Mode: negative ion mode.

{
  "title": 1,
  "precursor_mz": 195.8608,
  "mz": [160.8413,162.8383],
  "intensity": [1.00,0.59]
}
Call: Likely inorganic or metal-containing ion. (p = 0.80) The spectrum may be mixed. It comes off at 6.1 min. Energy setting: 40.

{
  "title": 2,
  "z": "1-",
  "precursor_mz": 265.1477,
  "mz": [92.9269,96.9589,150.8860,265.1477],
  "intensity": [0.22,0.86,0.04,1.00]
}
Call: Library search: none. Tentative formulas, best first: C12H25O4S- (score 0.24, explains 37%). It comes off at 6.1 min. Energy setting: 40.

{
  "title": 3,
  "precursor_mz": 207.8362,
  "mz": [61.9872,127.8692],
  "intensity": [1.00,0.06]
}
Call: Likely inorganic or metal-containing ion. (p = 0.80). It comes off at 6.0 min. Energy setting: 40.

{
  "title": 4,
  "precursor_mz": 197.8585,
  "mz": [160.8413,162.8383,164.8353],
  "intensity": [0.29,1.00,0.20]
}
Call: Likely inorganic or metal-containing ion. (p = 0.80) The spectrum may be mixed. It comes off at 6.1 min. Energy setting: 40.

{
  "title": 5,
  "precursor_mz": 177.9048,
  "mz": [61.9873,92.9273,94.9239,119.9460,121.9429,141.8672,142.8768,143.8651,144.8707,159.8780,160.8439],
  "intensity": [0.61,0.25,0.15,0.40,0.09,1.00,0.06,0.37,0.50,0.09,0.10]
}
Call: Likely inorganic or metal-containing ion. (p = 0.80). It comes off at 6.1 min. Energy setting: 40.

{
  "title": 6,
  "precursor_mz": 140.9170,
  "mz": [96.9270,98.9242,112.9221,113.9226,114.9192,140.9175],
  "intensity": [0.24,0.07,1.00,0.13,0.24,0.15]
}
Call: Likely inorganic or metal-containing ion. (p = 0.80). It comes off at 6.0 min. Energy setting: 40.

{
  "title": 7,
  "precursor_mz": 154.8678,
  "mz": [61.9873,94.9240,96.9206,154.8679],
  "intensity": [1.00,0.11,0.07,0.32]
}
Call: Likely inorganic or metal-containing ion. (p = 0.80). It comes off at 6.1 min. Energy setting: 40.

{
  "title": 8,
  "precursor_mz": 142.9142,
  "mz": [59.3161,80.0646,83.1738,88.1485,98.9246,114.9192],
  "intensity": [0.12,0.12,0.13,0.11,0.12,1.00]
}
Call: Likely inorganic or metal-containing ion. This scan alone may not settle the call. (p = 0.78). It comes off at 6.1 min. Energy setting: 40.

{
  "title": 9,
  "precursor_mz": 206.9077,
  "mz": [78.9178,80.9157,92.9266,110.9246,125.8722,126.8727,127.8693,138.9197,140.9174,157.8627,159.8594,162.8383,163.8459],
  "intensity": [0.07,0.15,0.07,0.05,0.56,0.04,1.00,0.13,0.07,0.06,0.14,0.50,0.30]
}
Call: Likely inorganic or metal-containing ion. (p = 0.80). It comes off at 6.0 min. Energy setting: 40.

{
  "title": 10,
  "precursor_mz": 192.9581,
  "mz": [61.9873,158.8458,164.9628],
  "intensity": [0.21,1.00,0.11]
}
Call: Likely inorganic or metal-containing ion. (p = 0.80). It comes off at 6.1 min. Energy setting: 40.

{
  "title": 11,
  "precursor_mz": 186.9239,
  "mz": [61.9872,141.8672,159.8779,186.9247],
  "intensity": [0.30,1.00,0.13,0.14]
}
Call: Likely inorganic or metal-containing ion. (p = 0.80). It comes off at 6.1 min. Energy setting: 40.

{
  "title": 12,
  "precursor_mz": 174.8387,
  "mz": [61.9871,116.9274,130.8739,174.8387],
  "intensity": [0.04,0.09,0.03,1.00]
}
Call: Likely inorganic or metal-containing ion. (p = 0.80). It comes off at 6.1 min. Energy setting: 40.

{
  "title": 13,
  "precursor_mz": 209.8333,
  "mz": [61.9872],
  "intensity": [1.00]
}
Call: Likely inorganic or metal-containing ion. This scan alone may not settle the call. (p = 0.78) The spectrum may be mixed. It comes off at 6.1 min. Energy setting: 40.

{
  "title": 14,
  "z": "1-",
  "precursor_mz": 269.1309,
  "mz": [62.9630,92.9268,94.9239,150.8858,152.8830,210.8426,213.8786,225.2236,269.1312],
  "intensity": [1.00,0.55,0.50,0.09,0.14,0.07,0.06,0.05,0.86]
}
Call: Likely inorganic or metal-containing ion. (p = 0.80). It comes off at 6.1 min. Energy setting: 40.

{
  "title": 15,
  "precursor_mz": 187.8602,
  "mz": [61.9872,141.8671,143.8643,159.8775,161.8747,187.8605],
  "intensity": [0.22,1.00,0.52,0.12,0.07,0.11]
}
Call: Likely inorganic or metal-containing ion. (p = 0.80). It comes off at 6.1 min. Energy setting: 40.

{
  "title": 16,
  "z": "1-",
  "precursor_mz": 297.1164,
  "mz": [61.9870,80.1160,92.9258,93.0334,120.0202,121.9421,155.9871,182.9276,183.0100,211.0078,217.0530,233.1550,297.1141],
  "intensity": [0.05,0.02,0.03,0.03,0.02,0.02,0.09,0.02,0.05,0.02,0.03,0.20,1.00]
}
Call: Tentative composition C15H21O4S-. It comes off at 6.0 min. Energy setting: 40.

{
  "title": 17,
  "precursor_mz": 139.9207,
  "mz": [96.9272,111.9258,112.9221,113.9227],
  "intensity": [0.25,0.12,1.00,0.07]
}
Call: Likely inorganic or metal-containing ion. (p = 0.80). It comes off at 6.0 min. Energy setting: 40.

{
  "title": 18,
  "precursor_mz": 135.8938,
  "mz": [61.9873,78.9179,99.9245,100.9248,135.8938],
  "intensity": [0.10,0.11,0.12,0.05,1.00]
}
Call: Likely inorganic or metal-containing ion. (p = 0.80). It comes off at 6.1 min. Energy setting: 40.

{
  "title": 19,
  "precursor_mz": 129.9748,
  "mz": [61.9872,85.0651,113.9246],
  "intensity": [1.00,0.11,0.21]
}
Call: Likely inorganic or metal-containing ion. This scan alone may not settle the call. (p = 0.78) The spectrum may be mixed. It comes off at 6.1 min. Energy setting: 40.

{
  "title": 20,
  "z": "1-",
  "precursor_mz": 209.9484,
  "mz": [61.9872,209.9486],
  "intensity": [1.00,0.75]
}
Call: Likely inorganic or metal-containing ion. This scan alone may not settle the call. (p = 0.78). It comes off at 6.0 min. Energy setting: 40.

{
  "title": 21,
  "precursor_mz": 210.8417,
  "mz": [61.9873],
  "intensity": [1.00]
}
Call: Likely inorganic or metal-containing ion. (p = 0.80) The spectrum may be mixed. It comes off at 6.0 min. Energy setting: 40.

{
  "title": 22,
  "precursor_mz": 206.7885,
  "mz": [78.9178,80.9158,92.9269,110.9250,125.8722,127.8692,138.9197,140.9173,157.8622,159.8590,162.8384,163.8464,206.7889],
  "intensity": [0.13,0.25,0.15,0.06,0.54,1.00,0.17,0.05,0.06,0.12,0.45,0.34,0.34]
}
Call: Likely inorganic or metal-containing ion. (p = 0.80). It comes off at 6.0 min. Energy setting: 40.

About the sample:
Organism: Homo sapiens
Acquired on: Thermo Q Exactive HF-X Orbitrap
Study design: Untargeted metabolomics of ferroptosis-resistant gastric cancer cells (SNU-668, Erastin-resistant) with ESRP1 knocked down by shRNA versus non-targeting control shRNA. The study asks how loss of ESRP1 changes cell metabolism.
Sample: strain: SNU-668 Erastin-resistant; genotype: non-targeting control shRNA; material: gastric cancer cells; method: negative ion mode; sample source: NC1
Project: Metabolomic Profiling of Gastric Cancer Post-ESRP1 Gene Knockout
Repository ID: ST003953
